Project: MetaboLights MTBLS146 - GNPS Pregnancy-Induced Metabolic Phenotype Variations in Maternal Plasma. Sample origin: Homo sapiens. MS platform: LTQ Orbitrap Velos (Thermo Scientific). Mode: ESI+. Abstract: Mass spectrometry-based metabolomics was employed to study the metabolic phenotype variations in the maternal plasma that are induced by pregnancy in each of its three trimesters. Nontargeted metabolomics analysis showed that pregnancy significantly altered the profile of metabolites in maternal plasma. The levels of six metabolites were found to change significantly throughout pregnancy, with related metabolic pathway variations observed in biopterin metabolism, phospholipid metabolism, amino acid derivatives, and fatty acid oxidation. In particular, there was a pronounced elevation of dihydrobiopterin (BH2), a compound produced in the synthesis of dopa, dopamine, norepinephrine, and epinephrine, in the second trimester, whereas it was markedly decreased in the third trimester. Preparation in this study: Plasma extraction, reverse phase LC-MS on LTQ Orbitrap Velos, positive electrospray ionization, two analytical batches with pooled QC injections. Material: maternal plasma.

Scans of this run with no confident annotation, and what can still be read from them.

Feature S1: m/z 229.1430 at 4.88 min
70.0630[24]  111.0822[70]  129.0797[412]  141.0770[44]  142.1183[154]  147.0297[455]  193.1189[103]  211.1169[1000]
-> Composition C12H21O4+; not identified further. This scan alone may not settle the call. Much of the strong signal is not assigned to this ion.

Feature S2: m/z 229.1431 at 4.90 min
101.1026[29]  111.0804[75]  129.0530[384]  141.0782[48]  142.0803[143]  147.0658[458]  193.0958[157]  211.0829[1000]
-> Composition C12H21O4+; not identified further. This scan alone may not settle the call. Much of the strong signal is not assigned to this ion.

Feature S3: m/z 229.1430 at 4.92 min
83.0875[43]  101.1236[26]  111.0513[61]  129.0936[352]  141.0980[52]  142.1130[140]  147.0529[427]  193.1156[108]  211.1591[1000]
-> Composition C12H21O4+; not identified further. This scan alone may not settle the call. Much of the strong signal is not assigned to this ion.

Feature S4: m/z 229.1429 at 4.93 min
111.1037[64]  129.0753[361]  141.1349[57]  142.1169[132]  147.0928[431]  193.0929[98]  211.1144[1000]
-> Best ion formula, uncertain: C12H21O4+. This scan alone may not settle the call. Much of the strong signal is not assigned to this ion.

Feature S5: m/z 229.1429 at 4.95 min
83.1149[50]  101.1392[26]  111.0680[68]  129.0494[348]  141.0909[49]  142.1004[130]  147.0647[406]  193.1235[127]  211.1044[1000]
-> Best ion formula, uncertain: C12H21O4+. This scan alone may not settle the call. Much of the strong signal is not assigned to this ion.

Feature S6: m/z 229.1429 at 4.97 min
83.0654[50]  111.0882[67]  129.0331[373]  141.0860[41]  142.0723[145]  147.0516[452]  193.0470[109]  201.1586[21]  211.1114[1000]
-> Best ion formula, uncertain: C12H21O4+. This scan alone may not settle the call. Much of the strong signal is not assigned to this ion.

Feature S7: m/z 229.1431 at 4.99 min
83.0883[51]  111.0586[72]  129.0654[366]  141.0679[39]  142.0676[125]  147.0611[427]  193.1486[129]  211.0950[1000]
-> Composition C12H21O4+; not identified further. This scan alone may not settle the call. Much of the strong signal is not assigned to this ion.

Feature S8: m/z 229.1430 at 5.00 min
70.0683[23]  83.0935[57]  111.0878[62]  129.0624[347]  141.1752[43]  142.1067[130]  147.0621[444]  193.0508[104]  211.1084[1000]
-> Composition C12H21O4+; not identified further. This scan alone may not settle the call. Much of the strong signal is not assigned to this ion.

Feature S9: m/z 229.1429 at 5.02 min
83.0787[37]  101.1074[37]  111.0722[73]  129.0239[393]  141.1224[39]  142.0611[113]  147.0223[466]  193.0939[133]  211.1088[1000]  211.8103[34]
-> Best ion formula, uncertain: C12H21O4+. This scan alone may not settle the call. Much of the strong signal is not assigned to this ion.

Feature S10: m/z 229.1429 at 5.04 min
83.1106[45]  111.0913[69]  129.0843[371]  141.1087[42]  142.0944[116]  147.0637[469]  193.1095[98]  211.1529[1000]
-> Best ion formula, uncertain: C12H21O4+. This scan alone may not settle the call. Much of the strong signal is not assigned to this ion.

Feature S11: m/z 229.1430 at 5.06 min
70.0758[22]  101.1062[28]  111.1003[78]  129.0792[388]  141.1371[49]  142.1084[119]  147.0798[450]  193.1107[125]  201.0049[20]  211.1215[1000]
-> Best ion formula, uncertain: C12H21O4+. This scan alone may not settle the call. Much of the strong signal is not assigned to this ion.

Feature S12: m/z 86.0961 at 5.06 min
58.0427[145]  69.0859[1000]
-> Best ion formula, uncertain: C5H12N+. This scan alone may not settle the call. Much of the strong signal is not assigned to this ion.

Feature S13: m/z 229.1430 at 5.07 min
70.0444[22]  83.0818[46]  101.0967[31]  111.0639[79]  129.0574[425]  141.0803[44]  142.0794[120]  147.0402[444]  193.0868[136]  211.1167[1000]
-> Best ion formula, uncertain: C12H21O4+. This scan alone may not settle the call. Much of the strong signal is not assigned to this ion.

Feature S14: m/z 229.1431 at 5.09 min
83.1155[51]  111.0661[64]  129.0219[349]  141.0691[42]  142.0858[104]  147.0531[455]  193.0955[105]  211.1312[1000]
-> Composition C12H21O4+; not identified further. This scan alone may not settle the call. Much of the strong signal is not assigned to this ion.

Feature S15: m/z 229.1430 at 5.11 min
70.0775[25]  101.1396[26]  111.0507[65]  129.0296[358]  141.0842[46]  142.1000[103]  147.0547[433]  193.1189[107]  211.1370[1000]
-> Likely formula C12H20O4 ([M+H]+, ion C12H21O4+). Much of the strong signal is not assigned to this ion.

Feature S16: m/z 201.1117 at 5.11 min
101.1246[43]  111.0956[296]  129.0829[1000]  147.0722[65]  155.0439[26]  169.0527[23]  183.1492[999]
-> Best ion formula, uncertain: C10H17O4+. This scan alone may not settle the call. Much of the strong signal is not assigned to this ion.

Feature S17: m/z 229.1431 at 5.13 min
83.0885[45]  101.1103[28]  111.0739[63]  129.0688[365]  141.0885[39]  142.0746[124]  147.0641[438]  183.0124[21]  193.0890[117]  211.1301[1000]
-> Best ion formula, uncertain: C12H21O4+. This scan alone may not settle the call.

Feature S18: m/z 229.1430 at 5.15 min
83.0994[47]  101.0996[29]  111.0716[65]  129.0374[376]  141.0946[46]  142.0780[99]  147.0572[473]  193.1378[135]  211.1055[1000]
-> Composition C12H21O4+; not identified further. This scan alone may not settle the call. Much of the strong signal is not assigned to this ion.

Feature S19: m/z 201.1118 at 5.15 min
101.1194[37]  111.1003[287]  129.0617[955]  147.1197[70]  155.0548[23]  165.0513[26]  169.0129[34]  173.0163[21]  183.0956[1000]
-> Best ion formula, uncertain: C10H17O4+. This scan alone may not settle the call. Much of the strong signal is not assigned to this ion.

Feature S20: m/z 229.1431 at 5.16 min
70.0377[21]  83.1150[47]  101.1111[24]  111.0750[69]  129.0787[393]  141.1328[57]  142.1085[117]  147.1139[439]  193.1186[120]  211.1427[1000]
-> Best ion formula, uncertain: C12H21O4+. This scan alone may not settle the call. Much of the strong signal is not assigned to this ion.

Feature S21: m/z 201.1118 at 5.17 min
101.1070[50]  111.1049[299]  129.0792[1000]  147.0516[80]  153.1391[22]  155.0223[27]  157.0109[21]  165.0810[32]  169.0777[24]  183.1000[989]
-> Best ion formula, uncertain: C10H17O4+. This scan alone may not settle the call. Much of the strong signal is not assigned to this ion.

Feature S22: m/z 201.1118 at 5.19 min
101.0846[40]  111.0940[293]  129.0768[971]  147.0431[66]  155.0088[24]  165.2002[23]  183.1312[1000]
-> Best ion formula, uncertain: C10H17O4+. This scan alone may not settle the call. Much of the strong signal is not assigned to this ion.
